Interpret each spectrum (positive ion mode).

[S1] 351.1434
199.112, 26 <C14H15O+>
241.122, 29 <C16H17O2+>
245.117, 26 <C15H17O3+>
259.133, 33 <C16H19O3+>
269.117, 28 <C17H17O3+>
287.128, 55 <C17H19O4+>
305.139, 40 <C17H21O5+>
315.123, 40 <C18H19O5+>
333.135, 63
351.145, 100 <C18H23O7+ (precursor)>
Call: Ion C18H23O7+, likely [M+H]+ of C18H22O7; structure open. Estimated probability 0.89. It comes off at 4.7 min.

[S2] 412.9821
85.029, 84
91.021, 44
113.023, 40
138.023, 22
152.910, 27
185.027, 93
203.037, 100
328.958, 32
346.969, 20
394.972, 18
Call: Reads as metal adduct ion. Estimated probability 0.55. It comes off at 4.5 min.

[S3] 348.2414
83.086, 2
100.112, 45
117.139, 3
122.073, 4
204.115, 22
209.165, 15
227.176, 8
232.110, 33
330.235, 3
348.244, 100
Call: Fragments with one fitting formula: 117.139 C6H17N2+, 100.112 C6H14N+. It comes off at 4.7 min.

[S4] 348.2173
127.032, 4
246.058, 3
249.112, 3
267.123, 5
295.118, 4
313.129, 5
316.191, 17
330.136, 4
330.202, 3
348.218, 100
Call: Ion C20H30NO4+, likely [M+H]+ of C20H29NO4; structure open. It comes off at 4.6 min.

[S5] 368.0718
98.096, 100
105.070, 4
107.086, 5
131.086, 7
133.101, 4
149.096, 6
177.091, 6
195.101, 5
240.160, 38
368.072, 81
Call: Fragments with one fitting formula: 149.096 C10H13O+, 131.086 C10H11+, 107.086 C8H11+, 98.096 C6H12N+. It comes off at 4.7 min.

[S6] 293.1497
205.097, 10 <C11H13N2O2+>
206.081, 35 <C11H12NO3+>
220.097, 15 <C12H14NO3+>
223.108, 11 <C11H15N2O3+>
229.122, 9
247.135, 8
248.128, 37 <C14H18NO3+>
275.136, 15
276.123, 9 <C15H18NO4+>
293.148, 100 <C15H21N2O4+ (precursor)>
Call: The ion is C15H21N2O4+. A better scan would help confirm this. Estimated probability 0.96. It comes off at 4.6 min.

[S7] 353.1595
229.122, 39 <C15H17O2+>
243.102, 33 <C15H15O3+>
243.138, 35 <C16H19O2+>
271.133, 49 <C17H19O3+>
289.108, 40 <C16H17O5+>
289.144, 64 <C17H21O4+>
317.139, 63 <C18H21O5+>
335.112, 53
335.151, 75
353.160, 100 <C18H25O7+ (precursor)>
Call: Best ion formula, uncertain: C18H25O7+. Estimated probability 0.87. It comes off at 4.6 min.

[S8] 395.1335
223.181, 51
285.148, 50
313.144, 73
331.118, 67 <C18H19O6+>
331.155, 70
341.139, 49
359.150, 70
377.123, 57 <C19H21O8+>
377.162, 79
395.132, 100 <C19H23O9+ (precursor)>
Call: Ion C19H23O9+, likely [M+H]+ of C19H22O9; structure open. Estimated probability 0.92. It comes off at 4.7 min.

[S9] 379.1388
241.123, 22 <C16H17O2+>
269.118, 21 <C17H17O3+>
287.129, 23 <C17H19O4+>
315.124, 33 <C18H19O5+>
315.160, 26
333.135, 24
343.118, 20 <C19H19O6+>
361.130, 39
361.168, 34
379.138, 100 <C19H23O8+ (precursor)>
Call: The ion is C19H23O8+. Estimated probability 0.98. It comes off at 4.5 min.

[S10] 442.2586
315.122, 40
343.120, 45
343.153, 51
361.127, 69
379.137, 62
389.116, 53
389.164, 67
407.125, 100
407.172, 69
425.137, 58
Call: Not annotated. It comes off at 4.7 min.

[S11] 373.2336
100.112, 13 <C6H14N+>
114.091, 100 <C6H12NO+>
128.071, 10 <C6H10NO2+>
182.154, 23 <C11H20NO+>
210.149, 84 <C12H20NO2+>
228.160, 20 <C12H22NO3+>
242.139, 15 <C12H20NO4+>
337.213, 29 <C18H29N2O4+>
355.223, 23 <C18H31N2O5+>
373.232, 23 <C18H33N2O6+ (precursor)>
Call: [M+H]+ of C18H32N2O6; a weak lead is O=C(O)CCCCC(=O)NCCCCCCNC(=O)CCCCC(=O)O or something close to it. Likely class: Carboxylic acids and derivatives. Estimated probability 0.51. It comes off at 4.5 min.
Chance of each structure for C18H32N2O6 [M+H]+: O=C(O)CCCCC(=O)NCCCCCCNC(=O)CCCCC(=O)O, p=0.25; something else, p=0.75

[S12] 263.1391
152.071, 10 <C8H10NO2+>
171.117, 3 <C13H15+>
175.112, 4 <C12H15O+>
203.105, 3
204.102, 5 <C12H14NO2+>
214.087, 5 <C13H12NO2+>
217.120, 5
231.113, 9 <C13H15N2O2+>
245.123, 4
263.139, 100 <C14H19N2O3+ (precursor)>
Call: Best ion formula, uncertain: C14H19N2O3+. This spectrum alone may not be enough to confirm it. Estimated probability 0.71. It comes off at 4.6 min.

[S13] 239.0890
112.052, 21
133.101, 8
161.096, 7
175.112, 7
179.071, 6 <C10H11O3+>
179.107, 9
193.086, 6
193.122, 7
221.115, 9
239.089, 100 <C10H16NaO5+ (precursor)>
Call: Best ion formula, uncertain: C10H16NaO5+. This spectrum alone may not be enough to confirm it. Estimated probability 0.77. It comes off at 4.6 min.

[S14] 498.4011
100.112, 15
182.154, 4
209.165, 19
210.149, 17 <C12H20NO2+>
226.192, 7
326.280, 4
336.228, 7
435.333, 25
453.344, 100 <C23H49O8+>
Call: Best ion formula, uncertain: C25H56NO8+. This spectrum alone may not be enough to confirm it. Estimated probability 0.57. It comes off at 4.7 min.
Chance of each structure for C25H52O8 [M+NH4]+: CCCCCCCCCCCOCCOCCOCCOCCOCCOCCOCCO, p=0.35; something else, p=0.65

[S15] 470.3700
100.112, 16 <C6H14N+>
182.154, 4 <C11H20NO+>
209.165, 21 <C12H21N2O+>
210.149, 18 <C12H20NO2+>
226.191, 7 <C12H24N3O+>
326.280, 4
336.228, 7
435.333, 27 <C24H43N4O3+>
453.343, 100 <C24H45N4O4+>
Call: Tentatively O=C1CCCCC(=O)NCCCCCCNC(=O)CCCCC(=O)NCCCCCCN1 (C24H44N4O4, [M+NH4]+). Likely class: Lactams. Estimated probability 0.68. It comes off at 4.7 min.
Chance of each structure for C24H44N4O4 [M+NH4]+: O=C1CCCCC(=O)NCCCCCCNC(=O)CCCCC(=O)NCCCCCCN1, p=0.68; something else, p=0.32

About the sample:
Source given for the study: environmental samples
MS platform: Q Exactive
Material: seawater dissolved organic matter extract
Setting: dark incubation experiment
Extract: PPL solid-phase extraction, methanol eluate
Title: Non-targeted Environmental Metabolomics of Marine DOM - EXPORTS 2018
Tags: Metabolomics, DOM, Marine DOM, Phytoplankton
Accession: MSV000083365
